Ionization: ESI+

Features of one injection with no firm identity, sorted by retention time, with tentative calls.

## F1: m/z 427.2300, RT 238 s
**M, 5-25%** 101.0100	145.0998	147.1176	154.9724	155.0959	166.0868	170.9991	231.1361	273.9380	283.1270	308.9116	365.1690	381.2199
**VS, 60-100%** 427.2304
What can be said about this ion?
Ion formula probably C20H36NaO8+. This scan alone may not settle the call.

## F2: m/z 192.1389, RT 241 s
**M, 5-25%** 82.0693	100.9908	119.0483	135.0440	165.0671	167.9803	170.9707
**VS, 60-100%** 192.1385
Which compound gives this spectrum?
Ion formula C12H18NO+; adduct and structure open. This scan alone may not settle the call.

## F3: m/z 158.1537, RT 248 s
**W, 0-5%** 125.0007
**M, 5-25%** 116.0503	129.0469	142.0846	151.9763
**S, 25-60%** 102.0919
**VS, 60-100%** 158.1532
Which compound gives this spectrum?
C9H20NO+; most likely C9H19NO as [M+H]+. No structure assigned.

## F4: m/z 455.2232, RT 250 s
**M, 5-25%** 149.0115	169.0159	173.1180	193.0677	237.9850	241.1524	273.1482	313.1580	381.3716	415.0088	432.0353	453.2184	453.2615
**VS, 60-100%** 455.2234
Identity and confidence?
Ion formula probably C21H36NaO9+. This scan alone may not settle the call.

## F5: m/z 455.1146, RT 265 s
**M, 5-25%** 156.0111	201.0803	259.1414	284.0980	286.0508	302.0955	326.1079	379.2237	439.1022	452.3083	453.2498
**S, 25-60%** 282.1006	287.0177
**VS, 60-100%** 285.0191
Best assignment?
C19H24ClN4O5S+; most likely C19H23ClN4O5S as [M+H]+. No structure assigned. This scan alone may not settle the call.
Ranked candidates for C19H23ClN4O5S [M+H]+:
O=C(O)CCCCCCCC(=O)Nc1ccc(S(=O)(=O)Nc2ccc(Cl)nn2)cc1 (in silico) 0.13
none of these 0.87
Assigned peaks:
326.1079 C15H21ClN3OS+ loss of C4H3NO4
302.0955 C15H16N3O2S+ loss of C4H8ClNO3
287.0177 C9H8ClN4O5+ loss of C10H16S
286.0508 C9H17ClNO5S+ loss of C10H7N3
285.0191 C10H10ClN4O2S+ loss of C9H14O3
284.0980 C13H19ClN3S+ loss of C6H5NO5
282.1006 C13H17ClN3O2+ loss of C6H7NO3S
201.0803 C7H13N4OS+
156.0111 C6H6NO2S+

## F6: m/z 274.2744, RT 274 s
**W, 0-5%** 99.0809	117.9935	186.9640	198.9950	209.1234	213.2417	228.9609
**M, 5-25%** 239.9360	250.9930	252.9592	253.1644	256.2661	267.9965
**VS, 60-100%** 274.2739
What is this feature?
Ion formula C16H36NO2+; adduct and structure open. This scan alone may not settle the call.

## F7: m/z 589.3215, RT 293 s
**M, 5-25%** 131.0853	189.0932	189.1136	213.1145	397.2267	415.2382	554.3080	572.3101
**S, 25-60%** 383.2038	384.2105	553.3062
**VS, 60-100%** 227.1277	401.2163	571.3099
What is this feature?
Ion formula C29H49O12+; adduct and structure open. This scan alone may not settle the call.

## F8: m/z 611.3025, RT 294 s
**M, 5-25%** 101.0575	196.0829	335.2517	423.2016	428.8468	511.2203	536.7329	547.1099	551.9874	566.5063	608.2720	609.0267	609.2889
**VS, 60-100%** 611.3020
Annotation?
Ion formula probably C29H48NaO12+. This scan alone may not settle the call.

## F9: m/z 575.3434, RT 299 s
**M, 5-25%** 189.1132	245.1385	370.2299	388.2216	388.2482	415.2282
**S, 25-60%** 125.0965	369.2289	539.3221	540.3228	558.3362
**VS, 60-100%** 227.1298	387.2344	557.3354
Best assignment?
Ion formula C29H51O11+; adduct and structure open. This scan alone may not settle the call.

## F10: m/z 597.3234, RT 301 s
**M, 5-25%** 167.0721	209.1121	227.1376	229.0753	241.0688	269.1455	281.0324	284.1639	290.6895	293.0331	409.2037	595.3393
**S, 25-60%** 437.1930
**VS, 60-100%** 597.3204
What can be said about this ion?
Ion formula C29H50NaO11+; adduct and structure open. This scan alone may not settle the call.

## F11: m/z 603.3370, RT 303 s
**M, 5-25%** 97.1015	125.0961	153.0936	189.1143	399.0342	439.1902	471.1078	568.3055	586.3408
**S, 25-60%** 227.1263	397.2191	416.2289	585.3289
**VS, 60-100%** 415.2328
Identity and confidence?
Ion formula C30H51O12+; adduct and structure open.

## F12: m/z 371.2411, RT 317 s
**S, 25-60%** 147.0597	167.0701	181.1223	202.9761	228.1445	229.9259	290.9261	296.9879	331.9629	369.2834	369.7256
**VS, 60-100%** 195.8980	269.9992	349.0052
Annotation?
Ion formula probably C20H35O6+. This scan alone may not settle the call. Much of the strong signal is not assigned to this ion.

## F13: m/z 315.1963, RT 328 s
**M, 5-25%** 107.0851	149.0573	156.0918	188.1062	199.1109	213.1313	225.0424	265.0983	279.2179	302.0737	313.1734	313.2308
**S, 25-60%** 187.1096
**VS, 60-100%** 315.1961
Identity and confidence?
Ion formula C20H27O3+; adduct and structure open. This scan alone may not settle the call.

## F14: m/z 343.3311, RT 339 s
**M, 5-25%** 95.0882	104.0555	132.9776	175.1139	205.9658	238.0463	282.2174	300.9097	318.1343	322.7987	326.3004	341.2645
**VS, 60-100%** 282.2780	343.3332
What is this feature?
Ion formula C20H43N2O2+; adduct and structure open. This scan alone may not settle the call.

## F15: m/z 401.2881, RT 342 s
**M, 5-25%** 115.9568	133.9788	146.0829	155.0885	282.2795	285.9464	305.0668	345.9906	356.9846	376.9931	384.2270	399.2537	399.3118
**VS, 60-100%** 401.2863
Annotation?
Ion formula C20H42NaO6+; adduct and structure open. Another ion of the same compound would help confirm this.

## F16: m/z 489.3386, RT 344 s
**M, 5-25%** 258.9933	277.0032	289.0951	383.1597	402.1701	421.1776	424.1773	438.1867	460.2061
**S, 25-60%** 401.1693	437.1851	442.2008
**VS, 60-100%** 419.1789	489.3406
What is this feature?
Ion formula probably C24H50NaO8+. Another ion of the same compound would help confirm this. Much of the strong signal is not assigned to this ion.

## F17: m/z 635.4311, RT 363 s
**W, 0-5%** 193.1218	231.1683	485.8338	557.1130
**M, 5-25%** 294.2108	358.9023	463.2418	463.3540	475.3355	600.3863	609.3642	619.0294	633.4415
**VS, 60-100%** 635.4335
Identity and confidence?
Ion formula probably C31H64NaO11+. Another ion of the same compound would help confirm this.

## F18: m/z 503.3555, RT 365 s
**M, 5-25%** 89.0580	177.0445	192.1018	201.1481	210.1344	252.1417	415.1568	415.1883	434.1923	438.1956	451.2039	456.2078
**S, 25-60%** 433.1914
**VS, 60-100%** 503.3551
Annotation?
Ion formula C25H52NaO8+; adduct and structure open. Another ion of the same compound would help confirm this.

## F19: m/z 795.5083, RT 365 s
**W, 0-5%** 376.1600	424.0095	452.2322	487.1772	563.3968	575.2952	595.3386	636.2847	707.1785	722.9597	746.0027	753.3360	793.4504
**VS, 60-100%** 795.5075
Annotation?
Ion formula C38H76NaO15+; adduct and structure open. Another ion of the same compound would help confirm this.

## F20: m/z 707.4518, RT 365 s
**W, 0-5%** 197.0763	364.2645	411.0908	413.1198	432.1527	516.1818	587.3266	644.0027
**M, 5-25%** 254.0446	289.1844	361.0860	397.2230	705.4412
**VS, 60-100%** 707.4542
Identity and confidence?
Ion formula probably C34H68NaO13+. This scan alone may not settle the call.

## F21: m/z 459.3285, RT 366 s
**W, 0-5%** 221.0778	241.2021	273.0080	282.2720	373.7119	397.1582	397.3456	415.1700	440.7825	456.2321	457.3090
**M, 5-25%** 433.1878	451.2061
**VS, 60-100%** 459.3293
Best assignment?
Ion formula C23H48NaO7+; adduct and structure open. Another ion of the same compound would help confirm this.

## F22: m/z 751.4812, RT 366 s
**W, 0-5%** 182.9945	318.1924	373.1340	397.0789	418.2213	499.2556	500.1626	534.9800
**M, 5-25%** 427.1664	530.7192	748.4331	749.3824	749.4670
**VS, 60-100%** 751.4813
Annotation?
Ion formula probably C36H72NaO14+. This scan alone may not settle the call.

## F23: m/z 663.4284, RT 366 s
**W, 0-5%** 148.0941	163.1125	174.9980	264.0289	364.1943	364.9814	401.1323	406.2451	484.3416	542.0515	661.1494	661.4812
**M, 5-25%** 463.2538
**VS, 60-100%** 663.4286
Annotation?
Ion formula probably C32H64NaO12+. Another ion of the same compound would help confirm this.

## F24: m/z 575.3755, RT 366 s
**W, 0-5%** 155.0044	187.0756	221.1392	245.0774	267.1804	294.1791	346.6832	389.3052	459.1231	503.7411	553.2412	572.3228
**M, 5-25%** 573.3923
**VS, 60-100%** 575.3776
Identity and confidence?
Ion formula probably C28H56NaO10+. This scan alone may not settle the call.

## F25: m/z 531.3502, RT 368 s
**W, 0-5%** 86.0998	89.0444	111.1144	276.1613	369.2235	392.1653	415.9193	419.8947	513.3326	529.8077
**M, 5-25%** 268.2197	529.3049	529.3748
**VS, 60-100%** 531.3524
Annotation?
Ion formula C26H52NaO9+; adduct and structure open. Another ion of the same compound would help confirm this.

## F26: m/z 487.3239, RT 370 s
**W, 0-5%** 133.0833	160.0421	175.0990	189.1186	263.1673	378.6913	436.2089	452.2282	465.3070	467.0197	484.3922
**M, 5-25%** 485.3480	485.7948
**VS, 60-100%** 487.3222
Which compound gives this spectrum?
Ion formula probably C24H48NaO8+. Another ion of the same compound would help confirm this.

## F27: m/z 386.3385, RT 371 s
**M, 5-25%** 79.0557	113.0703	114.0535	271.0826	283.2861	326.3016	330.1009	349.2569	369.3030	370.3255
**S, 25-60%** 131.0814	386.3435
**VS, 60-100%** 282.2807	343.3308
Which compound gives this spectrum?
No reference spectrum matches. No confident formula. Low-mass fragments fit 131.0814 C5H11N2O2+, 113.0703 C5H9N2O+.

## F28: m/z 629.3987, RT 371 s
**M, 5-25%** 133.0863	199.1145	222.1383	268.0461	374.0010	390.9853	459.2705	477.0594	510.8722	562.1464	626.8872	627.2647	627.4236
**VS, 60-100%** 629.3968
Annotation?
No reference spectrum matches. No confident formula. Low-mass fragments fit 133.0863 C6H13O3+. Possible markers: 133.0863 (polyethylene glycol unit).

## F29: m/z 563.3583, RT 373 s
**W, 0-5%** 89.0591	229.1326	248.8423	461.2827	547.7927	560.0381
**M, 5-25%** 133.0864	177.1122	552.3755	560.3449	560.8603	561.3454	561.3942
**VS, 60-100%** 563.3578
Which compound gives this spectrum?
Ion formula probably C32H51O8+.
